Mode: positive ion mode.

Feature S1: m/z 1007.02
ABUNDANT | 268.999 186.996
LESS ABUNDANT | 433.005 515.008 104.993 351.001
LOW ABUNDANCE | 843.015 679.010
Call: Likely salt cluster ion: C24H36O24Na13+. RT 16.7 min.

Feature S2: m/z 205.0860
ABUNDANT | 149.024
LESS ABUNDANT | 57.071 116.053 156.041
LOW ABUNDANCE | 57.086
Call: Small ions: 57.071 C4H9+. RT 36.5 min.

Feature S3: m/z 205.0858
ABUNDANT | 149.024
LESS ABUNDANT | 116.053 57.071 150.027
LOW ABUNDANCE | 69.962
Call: Small ions: 57.071 C4H9+. RT 41.3 min.

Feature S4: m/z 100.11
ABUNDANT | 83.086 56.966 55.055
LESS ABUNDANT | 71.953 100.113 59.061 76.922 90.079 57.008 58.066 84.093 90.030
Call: Unassigned. RT 34.5 min.

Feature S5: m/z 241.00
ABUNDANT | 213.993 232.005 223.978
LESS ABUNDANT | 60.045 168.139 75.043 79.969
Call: No annotation. RT 40.6 min.

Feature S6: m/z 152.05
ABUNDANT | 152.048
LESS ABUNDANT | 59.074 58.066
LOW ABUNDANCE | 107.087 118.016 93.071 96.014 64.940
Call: Small ions: 58.066 C3H8N+. RT 37.7 min.

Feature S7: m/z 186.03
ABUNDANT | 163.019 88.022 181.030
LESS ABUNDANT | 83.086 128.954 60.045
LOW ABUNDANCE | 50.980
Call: No confident match or formula. RT 28.6 min.

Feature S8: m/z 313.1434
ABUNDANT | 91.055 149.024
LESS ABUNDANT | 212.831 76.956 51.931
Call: Small ions: 91.055 C7H7+. Often a marker: 91.055 (benzyl or tropylium); isomers are possible. RT 21.6 min.

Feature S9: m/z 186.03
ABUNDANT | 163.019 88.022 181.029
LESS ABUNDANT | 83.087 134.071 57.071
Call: Not annotated. RT 36.2 min.

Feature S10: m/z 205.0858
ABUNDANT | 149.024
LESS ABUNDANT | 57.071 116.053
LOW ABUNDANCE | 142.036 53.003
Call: Small ions: 57.071 C4H9+. RT 22.7 min.

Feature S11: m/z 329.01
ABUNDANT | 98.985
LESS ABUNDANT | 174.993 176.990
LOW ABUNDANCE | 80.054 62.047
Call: Unassigned. RT 26.0 min.

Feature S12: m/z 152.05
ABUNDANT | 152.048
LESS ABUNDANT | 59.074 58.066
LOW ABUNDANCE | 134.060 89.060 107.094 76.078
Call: Small ions: 89.060 C4H9O2+, 58.066 C3H8N+. RT 30.5 min.

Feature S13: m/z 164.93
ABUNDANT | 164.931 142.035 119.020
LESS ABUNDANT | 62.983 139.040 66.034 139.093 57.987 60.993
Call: No annotation. RT 30.1 min.

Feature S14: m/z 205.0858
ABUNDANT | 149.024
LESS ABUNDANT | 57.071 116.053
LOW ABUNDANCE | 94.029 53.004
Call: Small ions: 57.071 C4H9+. RT 27.6 min.

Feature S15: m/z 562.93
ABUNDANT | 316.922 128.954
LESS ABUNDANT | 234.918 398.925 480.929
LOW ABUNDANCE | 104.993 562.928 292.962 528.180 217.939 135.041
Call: Reads as inorganic or metal-containing ion. RT 16.9 min.

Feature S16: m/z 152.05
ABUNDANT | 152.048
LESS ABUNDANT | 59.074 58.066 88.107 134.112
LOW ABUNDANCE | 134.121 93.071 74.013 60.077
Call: Small ions: 58.066 C3H8N+. RT 23.4 min.

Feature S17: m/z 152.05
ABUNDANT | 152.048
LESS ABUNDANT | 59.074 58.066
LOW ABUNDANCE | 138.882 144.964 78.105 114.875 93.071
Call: Small ions: 58.066 C3H8N+. RT 31.2 min.

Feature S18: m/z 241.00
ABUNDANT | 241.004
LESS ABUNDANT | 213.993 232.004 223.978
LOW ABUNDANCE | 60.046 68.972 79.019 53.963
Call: Small ions: 79.019 C5H3O+. RT 20.1 min.

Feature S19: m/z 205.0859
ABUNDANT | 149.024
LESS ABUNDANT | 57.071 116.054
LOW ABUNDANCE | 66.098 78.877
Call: Small ions: 57.071 C4H9+. RT 28.1 min.

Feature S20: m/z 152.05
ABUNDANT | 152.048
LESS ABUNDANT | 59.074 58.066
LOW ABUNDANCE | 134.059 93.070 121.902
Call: Small ions: 58.066 C3H8N+. RT 31.7 min.

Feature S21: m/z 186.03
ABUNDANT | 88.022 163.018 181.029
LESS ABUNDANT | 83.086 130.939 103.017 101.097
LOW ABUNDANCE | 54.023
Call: Not annotated. RT 24.9 min.

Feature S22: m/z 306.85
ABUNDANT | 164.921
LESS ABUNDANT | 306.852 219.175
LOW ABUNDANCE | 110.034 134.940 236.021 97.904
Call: Reads as inorganic or metal-containing ion. RT 17.1 min.

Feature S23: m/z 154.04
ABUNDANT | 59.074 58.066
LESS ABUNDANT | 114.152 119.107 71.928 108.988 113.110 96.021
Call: Not annotated. RT 19.7 min.

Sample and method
Species: Mycobacterium_sp
Mass spectrometer: Q Exactive
Preparation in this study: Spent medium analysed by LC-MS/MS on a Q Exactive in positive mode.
Material: spent medium
Treatment: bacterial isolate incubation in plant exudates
Strain: URHB0044
Method: Q Exactive, positive mode, LC-MS/MS
Project: Avena isolates exudates uptake
Accession: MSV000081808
